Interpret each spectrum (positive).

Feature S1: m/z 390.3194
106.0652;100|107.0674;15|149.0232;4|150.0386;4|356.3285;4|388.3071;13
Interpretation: Tentative formulas, best first: C25H44NS+, score 0.21; C21H44NO5+, score 0.10. It comes off at 10.5 min.

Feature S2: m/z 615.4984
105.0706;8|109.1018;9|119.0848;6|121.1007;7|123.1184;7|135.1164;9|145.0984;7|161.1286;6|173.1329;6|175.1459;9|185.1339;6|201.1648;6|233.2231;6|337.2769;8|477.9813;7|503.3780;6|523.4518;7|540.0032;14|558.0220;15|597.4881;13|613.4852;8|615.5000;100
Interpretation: Tentative composition C39H67O5+. Estimated probability 0.58. It comes off at 9.9 min.
Annotated peaks: 615.5000: C39H67O5+ precursor; 597.4881: C39H65O4+ loss of H2O; 523.4518: C36H59O2+ loss of C3H8O3; 503.3780: C31H51O5+ loss of C8H16; 337.2769: C21H37O3+; 201.1648: C15H21+; 185.1339: C14H17+; 173.1329: C13H17+; 135.1164: C10H15+; 123.1184: C9H15+; 121.1007: C9H13+; 119.0848: C9H11+; 109.1018: C8H13+; 105.0706: C8H9+

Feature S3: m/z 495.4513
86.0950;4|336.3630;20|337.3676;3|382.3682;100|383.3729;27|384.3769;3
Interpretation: Tentative formulas, best first: C30H59N2O3+, score 0.51. If right, neutral C30H58N2O3, [M+H]+. Under C30H59N2O3+: main product ions: 382.3682 C24H48NO2+, 336.3630 C23H46N+, 86.0950 C5H12N+. It comes off at 9.7 min.

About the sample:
Species: Mus musculus
Mass spectrometer: impact
Method: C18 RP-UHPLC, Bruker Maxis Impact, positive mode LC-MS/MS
Keywords: GNPS, Metabolomics, mus musculus
